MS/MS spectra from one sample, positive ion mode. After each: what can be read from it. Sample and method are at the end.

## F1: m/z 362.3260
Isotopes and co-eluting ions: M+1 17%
- 70.065	20 <C4H8N+>
- 88.076	26 <C4H10NO+>
- 92.008	39
- 102.091	20 <C5H12NO+>
- 132.102	27 <C6H14NO2+>
- 146.117	31 <C7H16NO2+>
- 256.262	251 <C16H34NO+>
- 300.289	372 <C18H38NO2+>
- 344.318	30
- 362.326	1000 <precursor>
Assignment: [M+H]+ of C20H43NO4; a weak lead is CCCCCCCCCCCCN(CCOCCO)CCOCCO or something close to it. tR 176 s. CE 30.
Candidates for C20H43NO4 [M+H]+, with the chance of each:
- CCCCCCCCCCCCN(CCOCCO)CCOCCO (54%)
- other (46%)

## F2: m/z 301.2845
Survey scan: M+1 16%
- 92.010	35
- 165.089	13
- 240.198	14
- 240.232	1000 <C15H30NO+>
- 301.286	54 <precursor>
Assignment: [M+H]+ of C17H36N2O2; a weak lead is lauramidopropyl dimethylamine oxide, CCCCCCCCCCCC(=O)NCCC[N+](C)(C)[O-] or something close to it. tR 177 s. CE 30.
Candidates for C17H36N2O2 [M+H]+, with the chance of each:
- lauramidopropyl dimethylamine oxide, CCCCCCCCCCCC(=O)NCCC[N+](C)(C)[O-] (56%)
- N-[2-(2-hydroxyethylamino)ethyl]tridecanamide, CCCCCCCCCCCCC(=O)NCCNCCO (6%)
- other (38%)

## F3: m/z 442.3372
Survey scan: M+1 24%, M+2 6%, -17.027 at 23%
- 57.034	92 <C3H5O+>
- 57.070	41 <C4H9+>
- 59.049	1000 <C3H7O+>
- 89.060	111 <C4H9O2+ (*COC(C)CO)>
- 101.096	66 <C6H13O+>
- 103.075	46 <C5H11O2+ (*C(C)OCC(C)O)>
- 115.075	66 <C6H11O2+>
- 117.091	323 <C6H13O2+>
- 159.138	43 <C9H19O2+>
- 175.133	76 <C9H19O3+>
Assignment: Likely PPG (7), CC(O)COC(C)COC(C)COC(C)COC(C)COC(C)COC(C)CO (C21H44O8, [M+NH4]+). Class: Organooxygen compounds. tR 178 s. CE 30.
Candidates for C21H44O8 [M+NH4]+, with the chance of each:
- PPG (7), CC(O)COC(C)COC(C)COC(C)COC(C)COC(C)COC(C)CO (83%)
- CC(O)COCC(C)OCC(C)OCC(C)OCC(C)OCC(C)OCC(C)O (3%)
- other (14%)

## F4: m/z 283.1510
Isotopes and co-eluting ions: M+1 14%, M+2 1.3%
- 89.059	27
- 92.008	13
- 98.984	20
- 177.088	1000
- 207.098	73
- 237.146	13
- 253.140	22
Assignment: Tentative formulas, best first: C13H24NaO5+ 0.24. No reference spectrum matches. tR 178 s. CE 30.

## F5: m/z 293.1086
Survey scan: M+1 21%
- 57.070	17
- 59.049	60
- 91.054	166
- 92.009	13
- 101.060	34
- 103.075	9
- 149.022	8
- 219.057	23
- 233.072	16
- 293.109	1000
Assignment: Likely Benzyldiphenylphosphine oxide, O=P(Cc1ccccc1)(c1ccccc1)c1ccccc1 (C19H17OP, [M+H]+). tR 178 s. CE 30.

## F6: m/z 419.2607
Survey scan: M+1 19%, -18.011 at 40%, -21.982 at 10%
- 57.070	66 <C4H9+>
- 71.086	101 <C5H11+>
- 85.101	44 <C6H13+>
- 149.023	83 <C8H5O3+>
- 177.088	1000 <C7H9N6+>
- 207.098	687
- 223.131	30
- 253.140	110 <C12H19N3O3+•>
- 283.151	135 <C13H21N3O4+•>
- 329.194	104
Assignment: [M+H]+ of C17H34N6O6; a weak lead is COCCN(COC)c1nc(N(CCOC)COC)nc(N(COC)COC)n1 or something close to it. tR 179 s. CE 30.
Candidates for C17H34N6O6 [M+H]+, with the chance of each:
- COCCN(COC)c1nc(N(CCOC)COC)nc(N(COC)COC)n1 (41%)
- other (59%)

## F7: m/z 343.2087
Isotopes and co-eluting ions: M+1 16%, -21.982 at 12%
- 59.973	73
- 92.009	102
- 163.072	1000 <C6H7N6+>
- 176.910	73
- 177.087	580
- 193.119	307 <C8H13N6+>
- 207.099	158 <C10H13N3O2+•>
- 223.129	376 <C9H15N6O+>
- 240.231	816
- 253.140	148 <C10H17N6O2+>
Assignment: Ion formula probably C14H27N6O4+. tR 180 s. CE 30.

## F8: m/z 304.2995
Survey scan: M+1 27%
- 58.065	124 <C3H8N+>
- 91.054	335 <C7H7+>
- 92.008	69
- 92.012	44
- 113.059	49
- 212.237	215 <C14H30N+>
- 212.916	30
- 228.802	34
- 249.820	30
- 304.299	1000 <precursor>
Assignment: Benzododecinium, CCCCCCCCCCCC[N+](C)(C)Cc1ccccc1 or a close isomer (C21H38N, [M]+). Class: Benzene and substituted derivatives. A better scan would help confirm this. tR 180 s. CE 30.
Candidates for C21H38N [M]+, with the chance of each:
- Benzododecinium, CCCCCCCCCCCC[N+](C)(C)Cc1ccccc1 (92%)
- other (8%)

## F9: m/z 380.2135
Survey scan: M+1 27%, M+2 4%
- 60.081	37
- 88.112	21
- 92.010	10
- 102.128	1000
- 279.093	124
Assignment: Fragments with one fitting formula: 102.128 C6H16N+. Formula: undetermined. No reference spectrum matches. tR 181 s. CE 30.

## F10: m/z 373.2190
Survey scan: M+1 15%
- 60.081	24
- 92.009	38
- 158.980	21
- 177.088	1000 <C7H9N6+>
- 193.119	37
- 207.098	224 <C7H15N2O5+>
- 235.131	25
- 253.140	59 <C10H17N6O2+>
- 268.319	22
- 293.126	21
Assignment: Ion formula probably C15H29N6O5+. tR 181 s. CE 30.
Candidates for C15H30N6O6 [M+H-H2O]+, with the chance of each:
- Hexa(methoxymethyl)melamine, COCN(COC)c1nc(N(COC)COC)nc(N(COC)COC)n1 (26%)
- other (74%)

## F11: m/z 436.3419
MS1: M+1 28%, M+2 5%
- 50.987	15
- 57.070	100 <C4H9+>
- 71.085	161 <C5H11+>
- 149.023	1000 <C8H5O3+>
- 167.034	188 <C8H7O4+>
- 262.315	20
Assignment: C26H46NO4+; most likely C26H42O4 as [M+NH4]+. No structure assigned. Class: Benzene and substituted derivatives. tR 181 s. CE 30.
Candidates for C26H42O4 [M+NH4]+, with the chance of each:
- Dinonyl phthalate, CCCCCCCCCOC(=O)c1ccccc1C(=O)OCCCCCCCCC (11%)
- Octyl decyl phthalate, CCCCCCCCCCOC(=O)c1ccccc1C(=O)OCCCCCCCC (5%)
- 1-O-heptyl 2-O-undecyl benzene-1,2-dicarboxylate, CCCCCCCCCCCOC(=O)c1ccccc1C(=O)OCCCCCCC (4%)
- bis(2-ethylheptyl) benzene-1,2-dicarboxylate, CCCCCC(CC)COC(=O)c1ccccc1C(=O)OCC(CC)CCCCC (3%)
- other (77%)

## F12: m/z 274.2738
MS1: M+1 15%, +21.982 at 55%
- 57.070	14 <C4H9+>
- 70.065	13 <C4H8N+>
- 88.076	41 <C4H10NO+>
- 92.011	22
- 106.086	42 <C4H12NO2+>
- 201.046	15
- 212.237	103 <C14H30N+>
- 219.056	106
- 256.262	53 <C16H34NO+>
- 274.273	1000 <precursor>
Assignment: C16H36NO2+; most likely C16H35NO2 as [M+H]+. No structure assigned. tR 182 s. CE 30.
Candidates, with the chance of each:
- Lauryldiethanolamine, CCCCCCCCCCCCN(CCO)CCO as [M+H]+ (36%)
- Palmitic acid, CCCCCCCCCCCCCCCC(=O)O as [M+NH4]+ (12%)
- other (52%)

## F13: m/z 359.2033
- 92.008	64
- 92.012	37
- 103.143	25
- 109.101	27
- 177.088	1000 <C7H9N6+>
- 207.099	257
- 245.005	29
- 261.222	33
- 279.233	65
- 296.259	58
Assignment: Ion formula C14H27N6O5+; adduct and structure open. Class: Organonitrogen compounds. A better scan would help confirm this. The spectrum may be mixed. tR 182 s. CE 30.
Candidates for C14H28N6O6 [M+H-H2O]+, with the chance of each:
- COCN(CO)c1nc(N(COC)COC)nc(N(COC)COC)n1 (30%)
- other (70%)

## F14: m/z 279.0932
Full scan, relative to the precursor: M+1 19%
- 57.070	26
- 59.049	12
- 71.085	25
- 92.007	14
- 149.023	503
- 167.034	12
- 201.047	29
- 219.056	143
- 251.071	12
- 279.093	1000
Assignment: Ion formula probably C18H16OP+. tR 183 s. CE 30.

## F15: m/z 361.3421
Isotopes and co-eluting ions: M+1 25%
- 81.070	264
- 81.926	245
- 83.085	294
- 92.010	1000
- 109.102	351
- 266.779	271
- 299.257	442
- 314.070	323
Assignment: Fragments with one fitting formula: 83.085 C6H11+, 81.070 C6H9+. Formula: undetermined. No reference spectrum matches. tR 184 s. CE 30.

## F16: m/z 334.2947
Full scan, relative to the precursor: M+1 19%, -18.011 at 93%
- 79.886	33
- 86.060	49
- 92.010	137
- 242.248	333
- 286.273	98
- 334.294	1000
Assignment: Ion formula C18H40NO4+; adduct and structure open. A better scan would help confirm this. tR 188 s. CE 30.

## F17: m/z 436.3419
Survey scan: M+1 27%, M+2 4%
- 56.958	18
- 57.070	104 <C4H9+>
- 71.085	140 <C5H11+>
- 113.132	21
- 121.020	21
- 126.990	21
- 149.023	1000 <C8H5O3+>
- 167.033	128 <C8H7O4+>
- 259.775	21
Assignment: C26H46NO4+; most likely C26H42O4 as [M+NH4]+. No structure assigned. Class: Benzene and substituted derivatives. tR 188 s. CE 30.
Candidates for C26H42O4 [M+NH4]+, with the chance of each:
- Dinonyl phthalate, CCCCCCCCCOC(=O)c1ccccc1C(=O)OCCCCCCCCC (11%)
- Octyl decyl phthalate, CCCCCCCCCCOC(=O)c1ccccc1C(=O)OCCCCCCCC (5%)
- 1-O-heptyl 2-O-undecyl benzene-1,2-dicarboxylate, CCCCCCCCCCCOC(=O)c1ccccc1C(=O)OCCCCCCC (4%)
- bis(2-ethylheptyl) benzene-1,2-dicarboxylate, CCCCCC(CC)COC(=O)c1ccccc1C(=O)OCC(CC)CCCCC (3%)
- other (77%)

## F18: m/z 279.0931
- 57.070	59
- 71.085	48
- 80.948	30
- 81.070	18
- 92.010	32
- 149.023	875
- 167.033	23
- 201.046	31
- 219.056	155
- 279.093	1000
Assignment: Ion formula probably C18H16OP+. Some main peaks are unassigned, so the spectrum may be mixed. The spectrum may be mixed. tR 190 s. CE 30.

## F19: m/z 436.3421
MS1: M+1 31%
- 57.070	83 <C4H9+>
- 59.996	31
- 71.086	132 <C5H11+>
- 92.007	45
- 92.013	59
- 102.857	28
- 149.023	1000 <C8H5O3+>
- 167.033	176 <C8H7O4+>
- 253.954	28
Assignment: C26H46NO4+; most likely C26H42O4 as [M+NH4]+. No structure assigned. tR 195 s. CE 30.
Candidates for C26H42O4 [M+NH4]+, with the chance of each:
- Dinonyl phthalate, CCCCCCCCCOC(=O)c1ccccc1C(=O)OCCCCCCCCC (11%)
- Octyl decyl phthalate, CCCCCCCCCCOC(=O)c1ccccc1C(=O)OCCCCCCCC (5%)
- 1-O-heptyl 2-O-undecyl benzene-1,2-dicarboxylate, CCCCCCCCCCCOC(=O)c1ccccc1C(=O)OCCCCCCC (4%)
- bis(2-ethylheptyl) benzene-1,2-dicarboxylate, CCCCCC(CC)COC(=O)c1ccccc1C(=O)OCC(CC)CCCCC (3%)
- other (77%)

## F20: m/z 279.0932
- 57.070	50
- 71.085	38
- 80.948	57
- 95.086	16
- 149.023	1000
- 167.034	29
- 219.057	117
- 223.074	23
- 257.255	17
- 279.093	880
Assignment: Ion formula probably C18H16OP+. This spectrum alone may not be enough to confirm it. Some main peaks are unassigned, so the spectrum may be mixed. The spectrum may be mixed. tR 197 s. CE 30.

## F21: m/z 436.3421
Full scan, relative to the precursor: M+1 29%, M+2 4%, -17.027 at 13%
- 57.070	65 <C4H9+>
- 71.085	148 <C5H11+>
- 92.008	48
- 115.156	38
- 129.887	38
- 149.023	1000 <C8H5O3+>
- 167.034	185 <C8H7O4+>
- 179.034	40
- 260.105	43
- 374.431	40
Assignment: C26H46NO4+; most likely C26H42O4 as [M+NH4]+. No structure assigned. Class: Benzene and substituted derivatives. tR 201 s. CE 30.
Candidates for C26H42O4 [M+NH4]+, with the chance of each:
- Dinonyl phthalate, CCCCCCCCCOC(=O)c1ccccc1C(=O)OCCCCCCCCC (11%)
- Octyl decyl phthalate, CCCCCCCCCCOC(=O)c1ccccc1C(=O)OCCCCCCCC (5%)
- 1-O-heptyl 2-O-undecyl benzene-1,2-dicarboxylate, CCCCCCCCCCCOC(=O)c1ccccc1C(=O)OCCCCCCC (4%)
- bis(2-ethylheptyl) benzene-1,2-dicarboxylate, CCCCCC(CC)COC(=O)c1ccccc1C(=O)OCC(CC)CCCCC (3%)
- other (77%)

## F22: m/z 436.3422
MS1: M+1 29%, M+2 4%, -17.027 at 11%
- 57.070	99 <C4H9+>
- 71.086	139 <C5H11+>
- 81.020	54
- 139.902	46
- 149.023	1000 <C8H5O3+>
- 167.033	154 <C8H7O4+>
Assignment: C26H46NO4+; most likely C26H42O4 as [M+NH4]+. No structure assigned. Class: Benzene and substituted derivatives. tR 208 s. CE 30.
Candidates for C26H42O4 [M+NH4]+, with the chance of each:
- Dinonyl phthalate, CCCCCCCCCOC(=O)c1ccccc1C(=O)OCCCCCCCCC (11%)
- Octyl decyl phthalate, CCCCCCCCCCOC(=O)c1ccccc1C(=O)OCCCCCCCC (5%)
- 1-O-heptyl 2-O-undecyl benzene-1,2-dicarboxylate, CCCCCCCCCCCOC(=O)c1ccccc1C(=O)OCCCCCCC (4%)
- bis(2-ethylheptyl) benzene-1,2-dicarboxylate, CCCCCC(CC)COC(=O)c1ccccc1C(=O)OCC(CC)CCCCC (3%)
- other (77%)

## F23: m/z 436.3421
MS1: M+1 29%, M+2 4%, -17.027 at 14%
- 57.070	135 <C4H9+>
- 69.001	39
- 71.086	127 <C5H11+>
- 114.975	42
- 139.940	43
- 149.023	1000 <C8H5O3+>
- 167.034	126 <C8H7O4+>
- 352.057	45
- 395.099	50
Assignment: C26H46NO4+; most likely C26H42O4 as [M+NH4]+. No structure assigned. Class: Benzene and substituted derivatives. tR 214 s. CE 30.
Candidates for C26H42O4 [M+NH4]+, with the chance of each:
- Dinonyl phthalate, CCCCCCCCCOC(=O)c1ccccc1C(=O)OCCCCCCCCC (11%)
- Octyl decyl phthalate, CCCCCCCCCCOC(=O)c1ccccc1C(=O)OCCCCCCCC (5%)
- 1-O-heptyl 2-O-undecyl benzene-1,2-dicarboxylate, CCCCCCCCCCCOC(=O)c1ccccc1C(=O)OCCCCCCC (4%)
- bis(2-ethylheptyl) benzene-1,2-dicarboxylate, CCCCCC(CC)COC(=O)c1ccccc1C(=O)OCC(CC)CCCCC (3%)
- other (77%)

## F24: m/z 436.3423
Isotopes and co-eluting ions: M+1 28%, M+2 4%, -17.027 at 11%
- 57.070	110 <C4H9+>
- 61.037	39
- 71.085	146 <C5H11+>
- 92.009	64
- 137.821	52
- 149.023	1000 <C8H5O3+>
- 167.034	177 <C8H7O4+>
- 298.277	54
- 432.450	53
Assignment: C26H46NO4+; most likely C26H42O4 as [M+NH4]+. No structure assigned. Class: Benzene and substituted derivatives. tR 221 s. CE 30.
Candidates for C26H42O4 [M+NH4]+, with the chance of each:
- Dinonyl phthalate, CCCCCCCCCOC(=O)c1ccccc1C(=O)OCCCCCCCCC (11%)
- Octyl decyl phthalate, CCCCCCCCCCOC(=O)c1ccccc1C(=O)OCCCCCCCC (5%)
- 1-O-heptyl 2-O-undecyl benzene-1,2-dicarboxylate, CCCCCCCCCCCOC(=O)c1ccccc1C(=O)OCCCCCCC (4%)
- bis(2-ethylheptyl) benzene-1,2-dicarboxylate, CCCCCC(CC)COC(=O)c1ccccc1C(=O)OCC(CC)CCCCC (3%)
- other (77%)

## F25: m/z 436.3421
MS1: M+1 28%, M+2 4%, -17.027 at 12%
- 50.902	52
- 52.012	51
- 57.070	95 <C4H9+>
- 71.086	142 <C5H11+>
- 92.010	87
- 149.023	1000 <C8H5O3+>
- 167.034	118 <C8H7O4+>
- 215.181	57
- 424.303	75
Assignment: C26H46NO4+; most likely C26H42O4 as [M+NH4]+. No structure assigned. Class: Benzene and substituted derivatives. tR 227 s. CE 30.
Candidates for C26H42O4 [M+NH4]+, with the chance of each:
- Dinonyl phthalate, CCCCCCCCCOC(=O)c1ccccc1C(=O)OCCCCCCCCC (11%)
- Octyl decyl phthalate, CCCCCCCCCCOC(=O)c1ccccc1C(=O)OCCCCCCCC (5%)
- 1-O-heptyl 2-O-undecyl benzene-1,2-dicarboxylate, CCCCCCCCCCCOC(=O)c1ccccc1C(=O)OCCCCCCC (4%)
- bis(2-ethylheptyl) benzene-1,2-dicarboxylate, CCCCCC(CC)COC(=O)c1ccccc1C(=O)OCC(CC)CCCCC (3%)
- other (77%)

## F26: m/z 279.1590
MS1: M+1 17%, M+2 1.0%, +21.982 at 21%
- 57.070	121 <C4H9+>
- 62.960	16
- 71.085	27
- 80.948	44
- 84.020	16
- 92.009	21
- 149.023	1000 <C8H5O3+>
- 219.056	42
- 223.077	22
Assignment: [M+H]+ of C16H22O4; probably Dibutyl phthalate, CCCCOC(=O)c1ccccc1C(=O)OCCCC or a near isomer. tR 228 s. CE 30.
Candidates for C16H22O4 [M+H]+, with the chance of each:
- Dibutyl phthalate, CCCCOC(=O)c1ccccc1C(=O)OCCCC (81%)
- Diisobutyl phthalate, CC(C)COC(=O)c1ccccc1C(=O)OCC(C)C (6%)
- other (13%)

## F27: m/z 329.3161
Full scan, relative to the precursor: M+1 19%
- 56.918	22
- 59.959	21
- 88.916	27
- 98.984	146
- 123.875	30
- 135.853	27
- 181.086	41
- 268.262	1000 <C17H34NO+>
- 314.172	25
- 329.315	68 <precursor>
Assignment: Ion formula probably C19H41N2O2+. tR 229 s. CE 30.
Candidates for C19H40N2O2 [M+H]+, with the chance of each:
- N,N-dimethyl-3-(tetradecanoylamino)propan-1-amine oxide, CCCCCCCCCCCCCC(=O)NCCC[N+](C)(C)[O-] (27%)
- other (73%)

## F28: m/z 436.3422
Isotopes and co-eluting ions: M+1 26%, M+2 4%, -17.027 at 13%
- 57.070	72 <C4H9+>
- 71.086	130 <C5H11+>
- 92.009	73
- 109.042	48
- 124.886	51
- 149.023	1000 <C8H5O3+>
- 157.988	50
- 167.034	155 <C8H7O4+>
- 239.293	47
- 293.284	49
Assignment: C26H46NO4+; most likely C26H42O4 as [M+NH4]+. No structure assigned. Class: Benzene and substituted derivatives. tR 233 s. CE 30.
Candidates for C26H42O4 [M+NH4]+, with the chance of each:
- Dinonyl phthalate, CCCCCCCCCOC(=O)c1ccccc1C(=O)OCCCCCCCCC (11%)
- Octyl decyl phthalate, CCCCCCCCCCOC(=O)c1ccccc1C(=O)OCCCCCCCC (5%)
- 1-O-heptyl 2-O-undecyl benzene-1,2-dicarboxylate, CCCCCCCCCCCOC(=O)c1ccccc1C(=O)OCCCCCCC (4%)
- bis(2-ethylheptyl) benzene-1,2-dicarboxylate, CCCCCC(CC)COC(=O)c1ccccc1C(=O)OCC(CC)CCCCC (3%)
- other (77%)

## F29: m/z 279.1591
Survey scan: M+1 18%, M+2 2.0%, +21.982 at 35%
- 57.070	105 <C4H9+>
- 71.085	25
- 73.922	11
- 80.948	39
- 103.073	11
- 149.023	1000 <C8H5O3+>
- 167.034	17
- 195.082	16
- 219.056	20
- 223.074	15
Assignment: [M+H]+ of C16H22O4; best candidate, uncertain: MEHP, CCCCC(CC)COC(=O)c1ccccc1C(=O)O. tR 234 s. CE 30.
Candidates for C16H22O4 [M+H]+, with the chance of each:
- MEHP, CCCCC(CC)COC(=O)c1ccccc1C(=O)O (65%)
- Octyl hydrogen phthalate, CCCCCCCCOC(=O)c1ccccc1C(=O)O (4%)
- other (31%)

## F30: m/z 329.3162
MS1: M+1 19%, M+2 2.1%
- 92.011	19
- 98.984	101
- 126.083	19
- 145.063	16
- 153.091	18
- 268.235	21
- 268.262	1000 <C17H34NO+>
- 329.318	51 <precursor>
Assignment: Ion formula probably C19H41N2O2+. tR 235 s. CE 30.

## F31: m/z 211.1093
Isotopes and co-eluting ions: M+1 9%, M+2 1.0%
- 57.070	28
- 98.984	1000 <H4O4P+>
- 116.994	17
- 159.042	16
Assignment: [M+H]+ of C8H19O4P; best candidate, uncertain: Di-n-butyl phosphate, CCCCOP(=O)(O)OCCCC. Class: Organic phosphoric acids and derivatives. tR 237 s. CE 30.
Candidates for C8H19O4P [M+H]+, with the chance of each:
- Di-n-butyl phosphate, CCCCOP(=O)(O)OCCCC (62%)
- bis(2-methylpropyl) hydrogen phosphate, CC(C)COP(=O)(O)OCC(C)C (5%)
- other (33%)

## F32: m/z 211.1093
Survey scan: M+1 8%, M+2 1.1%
- 57.070	26
- 98.984	1000 <H4O4P+>
- 116.995	21
- 155.047	14
- 159.041	15
Assignment: [M+H]+ of C8H19O4P; best candidate, uncertain: Di-n-butyl phosphate, CCCCOP(=O)(O)OCCCC. Class: Organic phosphoric acids and derivatives. tR 243 s. CE 30.
Candidates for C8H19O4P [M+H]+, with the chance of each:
- Di-n-butyl phosphate, CCCCOP(=O)(O)OCCCC (62%)
- bis(2-methylpropyl) hydrogen phosphate, CC(C)COP(=O)(O)OCC(C)C (5%)
- other (33%)

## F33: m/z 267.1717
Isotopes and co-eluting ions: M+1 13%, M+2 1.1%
- 57.070	11
- 98.984	1000 <H4O4P+>
- 116.994	18
- 155.046	64 <C4H12O4P+>
Assignment: Likely Tributyl phosphate, CCCCOP(=O)(OCCCC)OCCCC (C12H27O4P, [M+H]+). tR 246 s. CE 30.
Candidates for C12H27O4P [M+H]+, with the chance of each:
- Tributyl phosphate, CCCCOP(=O)(OCCCC)OCCCC (75%)
- Triisobutyl phosphate, CC(C)COP(=O)(OCC(C)C)OCC(C)C (6%)
- other (19%)

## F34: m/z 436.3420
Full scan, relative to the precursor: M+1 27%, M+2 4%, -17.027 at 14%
- 57.070	107 <C4H9+>
- 71.086	146 <C5H11+>
- 97.966	50
- 124.985	50
- 141.020	55
- 149.023	1000 <C8H5O3+>
- 167.033	168 <C8H7O4+>
Assignment: C26H46NO4+; most likely C26H42O4 as [M+NH4]+. No structure assigned. Class: Benzene and substituted derivatives. tR 246 s. CE 30.
Candidates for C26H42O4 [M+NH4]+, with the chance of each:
- Dinonyl phthalate, CCCCCCCCCOC(=O)c1ccccc1C(=O)OCCCCCCCCC (11%)
- Octyl decyl phthalate, CCCCCCCCCCOC(=O)c1ccccc1C(=O)OCCCCCCCC (5%)
- 1-O-heptyl 2-O-undecyl benzene-1,2-dicarboxylate, CCCCCCCCCCCOC(=O)c1ccccc1C(=O)OCCCCCCC (4%)
- bis(2-ethylheptyl) benzene-1,2-dicarboxylate, CCCCCC(CC)COC(=O)c1ccccc1C(=O)OCC(CC)CCCCC (3%)
- other (77%)

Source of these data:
Species: Mus musculus
Mass spectrometer: Thermo Q Exactive Orbitrap
Preparation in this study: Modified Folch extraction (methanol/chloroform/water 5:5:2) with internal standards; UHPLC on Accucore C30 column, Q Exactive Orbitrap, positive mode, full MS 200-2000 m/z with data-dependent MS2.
Strain: 3T3-L1
Time: 96 h
Genotype: wild type
Material: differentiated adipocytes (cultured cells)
Dose: 100 uM
Treatment: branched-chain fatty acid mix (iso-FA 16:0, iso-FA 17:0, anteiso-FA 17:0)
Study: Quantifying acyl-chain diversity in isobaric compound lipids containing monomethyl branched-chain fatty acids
